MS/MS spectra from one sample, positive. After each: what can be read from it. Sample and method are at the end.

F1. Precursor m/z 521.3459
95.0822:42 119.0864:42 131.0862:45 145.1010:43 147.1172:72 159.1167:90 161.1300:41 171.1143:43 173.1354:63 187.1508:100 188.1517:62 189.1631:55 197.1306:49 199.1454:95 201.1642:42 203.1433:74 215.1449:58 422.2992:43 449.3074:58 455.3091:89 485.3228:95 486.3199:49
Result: Ion formula C30H49O7+; adduct and structure open. Some main peaks are unassigned, so the spectrum may be mixed. Observed at 257 s.

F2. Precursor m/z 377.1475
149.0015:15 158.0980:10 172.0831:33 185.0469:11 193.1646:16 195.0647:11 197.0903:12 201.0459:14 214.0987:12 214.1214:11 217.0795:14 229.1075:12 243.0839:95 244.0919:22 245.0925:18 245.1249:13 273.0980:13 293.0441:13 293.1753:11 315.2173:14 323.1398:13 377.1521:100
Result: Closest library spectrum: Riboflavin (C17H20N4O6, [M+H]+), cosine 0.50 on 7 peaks; too weak to name it. Formula candidates: C14H25N4O6S+ (87% of fragment height). Observed at 162 s.

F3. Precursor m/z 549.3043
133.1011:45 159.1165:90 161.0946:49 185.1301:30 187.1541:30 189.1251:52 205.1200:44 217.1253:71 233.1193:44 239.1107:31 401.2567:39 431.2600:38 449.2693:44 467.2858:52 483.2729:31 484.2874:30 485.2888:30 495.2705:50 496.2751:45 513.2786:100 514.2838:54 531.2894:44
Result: Ion formula C30H45O9+; adduct and structure open. A better scan would help confirm this. Observed at 244 s.

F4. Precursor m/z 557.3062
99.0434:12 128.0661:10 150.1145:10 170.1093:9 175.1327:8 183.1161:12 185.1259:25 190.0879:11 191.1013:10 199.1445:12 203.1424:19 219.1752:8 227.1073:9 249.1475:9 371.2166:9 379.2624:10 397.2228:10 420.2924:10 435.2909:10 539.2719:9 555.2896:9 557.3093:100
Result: No confident match or formula. Observed at 263 s.

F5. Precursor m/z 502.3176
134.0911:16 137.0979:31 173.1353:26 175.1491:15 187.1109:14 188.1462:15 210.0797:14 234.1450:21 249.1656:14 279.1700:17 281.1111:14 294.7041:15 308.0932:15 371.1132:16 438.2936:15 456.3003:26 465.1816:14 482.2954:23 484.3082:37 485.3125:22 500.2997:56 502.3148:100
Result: Precursor loses H2O to 484.3082. Observed at 194 s.

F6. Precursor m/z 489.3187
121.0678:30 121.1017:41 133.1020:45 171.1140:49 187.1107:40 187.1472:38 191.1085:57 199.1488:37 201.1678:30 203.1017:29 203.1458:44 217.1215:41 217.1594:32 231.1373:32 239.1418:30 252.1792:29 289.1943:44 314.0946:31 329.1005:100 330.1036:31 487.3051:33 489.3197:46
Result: By mass alone: 133.1020 C10H13+, 121.1017 C9H13+. Observed at 253 s.

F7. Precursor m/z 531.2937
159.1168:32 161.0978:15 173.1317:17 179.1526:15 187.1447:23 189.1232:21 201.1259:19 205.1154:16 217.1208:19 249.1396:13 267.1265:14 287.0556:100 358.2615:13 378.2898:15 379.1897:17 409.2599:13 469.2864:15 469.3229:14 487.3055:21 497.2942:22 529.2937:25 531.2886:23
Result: Tentative composition C30H43O8+. Another ion of the same compound would help confirm this. Observed at 249 s.

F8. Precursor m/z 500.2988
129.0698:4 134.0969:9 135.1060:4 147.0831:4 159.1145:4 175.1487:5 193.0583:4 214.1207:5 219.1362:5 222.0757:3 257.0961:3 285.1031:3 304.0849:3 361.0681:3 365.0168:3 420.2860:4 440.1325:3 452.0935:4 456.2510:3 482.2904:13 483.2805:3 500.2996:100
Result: Formula candidates: C27H43NNaO6+ (65% of fragment height). Precursor loses H2O to 482.2904. By mass alone: 134.0969 C9H12N+, 129.0698 C10H9+. Observed at 192 s.

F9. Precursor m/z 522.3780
107.0866:35[C8H11+] 119.0869:41 147.1132:42 161.1327:48[C12H17+] 173.1356:62 175.1468:40[C13H19+] 177.1646:28[C13H21+] 185.1332:59[C14H17+] 187.1486:59[C14H19+] 191.1436:30[C13H19O+] 199.1484:64[C15H19+] 201.1287:27[C14H17O+] 201.1643:77[C15H21+] 203.1387:29 219.1765:37 231.1745:31[C16H23O+] 233.1556:31 405.3130:100[C29H41O+] 433.3154:53 451.3180:98[C30H43O3+ (H9NO3 lost)] 452.3205:30 469.3322:44[C30H45O4+ (2 H2O + NH3 lost)]
Result: Tentative composition C30H52NO6+. Confidence 0.89. Observed at 275 s.
Candidates for C30H48O6 [M+NH4]+, with the chance of each: 0.09 Roxburic acid, CC1CCC2(C(=O)O)CCC3(C)C(=CCC4C5(C)CC(O)C(O)C(C)(C)C5CC(O)C43C)C2C1(C)O; 0.04 CC1(C(=O)O)CC(O)C2(C)C(O)CC3(C)C(=CCC4C5(C)CC(O)C(O)C(C)(C)C5CCC43C)C2C1; 0.03 CC1(C)CCC2(C(=O)O)CC(O)C3(C)C(=CCC4C5(C)CC(O)C(O)C(C)(C)C5CC(O)C43C)C2C1; 0.84 none of these

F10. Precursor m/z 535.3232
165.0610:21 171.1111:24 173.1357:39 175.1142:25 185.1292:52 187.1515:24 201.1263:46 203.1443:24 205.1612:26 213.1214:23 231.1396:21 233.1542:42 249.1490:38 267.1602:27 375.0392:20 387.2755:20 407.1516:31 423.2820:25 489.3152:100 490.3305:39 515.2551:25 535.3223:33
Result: Formula candidates: C29H47N2O5S+ (81% of fragment height). Precursor loses CH2O2 to 489.3152. Observed at 208 s.

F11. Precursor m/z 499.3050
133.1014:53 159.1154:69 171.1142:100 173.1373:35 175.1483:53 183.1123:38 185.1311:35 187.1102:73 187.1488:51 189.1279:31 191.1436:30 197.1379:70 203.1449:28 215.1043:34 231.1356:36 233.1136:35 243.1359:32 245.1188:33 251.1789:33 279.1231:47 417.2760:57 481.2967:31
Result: Tentative composition C30H43O6+. Observed at 235 s.

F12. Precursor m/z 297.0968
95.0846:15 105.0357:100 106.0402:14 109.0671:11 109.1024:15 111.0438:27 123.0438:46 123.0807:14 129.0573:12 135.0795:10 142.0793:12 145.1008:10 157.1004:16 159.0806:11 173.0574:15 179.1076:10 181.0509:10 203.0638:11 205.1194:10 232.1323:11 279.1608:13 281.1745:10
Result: By mass alone: 109.1024 C8H13+. Observed at 171 s.

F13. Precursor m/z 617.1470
95.0881:7 104.1090:5 127.0867:5 143.0863:6[C11H11+] 185.0393:10 223.1376:4 231.0696:5[C6H15O9+] 235.0926:5[C11H16NaO4+] 269.0244:5 287.0489:9 308.0277:8 309.0258:19[C13H9O9+] 331.0951:21 332.0932:5 337.1067:6 379.0127:5 408.1602:5 477.9782:5 519.9933:5 539.9992:10 591.2698:4 617.1417:100[C27H30NaO15+ (precursor)]
Result: [M+Na]+ of C27H30O15; a weak lead is kaempferol-3-O-rutinoside, CC1OC(OCC2OC(Oc3c(-c4ccc(O)cc4)oc4cc(O)cc(O)c4c3=O)C(O)C(O)C2O)C(O)C(O)C1O or something close to it. Likely class: Flavonoids. Confidence 0.52. Observed at 197 s.
Candidates for C27H30O15 [M+Na]+, with the chance of each: 0.32 kaempferol-3-O-rutinoside, CC1OC(OCC2OC(Oc3c(-c4ccc(O)cc4)oc4cc(O)cc(O)c4c3=O)C(O)C(O)C2O)C(O)C(O)C1O; 0.07 Veronicastroside, CC1OC(OC2C(Oc3cc(O)c4c(=O)cc(-c5ccc(O)c(O)c5)oc4c3)OC(CO)C(O)C2O)C(O)C(O)C1O; 0.05 CC1OC(OC2C(Oc3c(-c4ccc(O)c(O)c4)oc4cccc(O)c4c3=O)OC(CO)C(O)C2O)C(O)C(O)C1O; 0.05 CC1OC(OCC2OC(Oc3c(-c4ccc(O)c(O)c4)oc4cccc(O)c4c3=O)C(O)C(O)C2O)C(O)C(O)C1O; 0.03 Datiscetin-3-O-rutinoside, CC1OC(OCC2OC(Oc3c(-c4ccccc4O)oc4cc(O)cc(O)c4c3=O)C(O)C(O)C2O)C(O)C(O)C1O; 0.48 none of these

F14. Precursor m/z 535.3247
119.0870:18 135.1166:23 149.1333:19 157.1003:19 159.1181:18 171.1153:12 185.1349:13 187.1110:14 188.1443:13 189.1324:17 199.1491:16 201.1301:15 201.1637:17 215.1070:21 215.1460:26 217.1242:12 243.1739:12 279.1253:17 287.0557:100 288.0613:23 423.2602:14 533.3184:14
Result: By mass alone: 149.1333 C11H17+, 135.1166 C10H15+. Observed at 247 s.

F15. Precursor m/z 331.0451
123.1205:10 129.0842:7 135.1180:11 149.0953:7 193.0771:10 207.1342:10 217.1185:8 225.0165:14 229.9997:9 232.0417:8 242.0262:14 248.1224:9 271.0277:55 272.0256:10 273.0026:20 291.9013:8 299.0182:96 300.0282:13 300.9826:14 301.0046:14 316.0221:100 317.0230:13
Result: Formula candidates: C11H16NaO8S+ (62% of fragment height). Precursor loses CH4O to 299.0182. Observed at 236 s.

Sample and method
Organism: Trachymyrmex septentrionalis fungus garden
MS platform: maXis
Study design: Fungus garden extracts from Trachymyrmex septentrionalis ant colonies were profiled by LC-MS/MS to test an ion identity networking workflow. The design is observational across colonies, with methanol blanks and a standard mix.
Latitude and longitude as deposited: 39.87 N, 74.52 W
Method: reverse phase C18, ESI positive, maXis Q-TOF
Material: fungus garden
Extract: dichloromethane-methanol 2:1
Project: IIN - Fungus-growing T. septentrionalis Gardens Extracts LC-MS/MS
Tags: Trachymyrmex septentrionalis, Fungus-growing ants
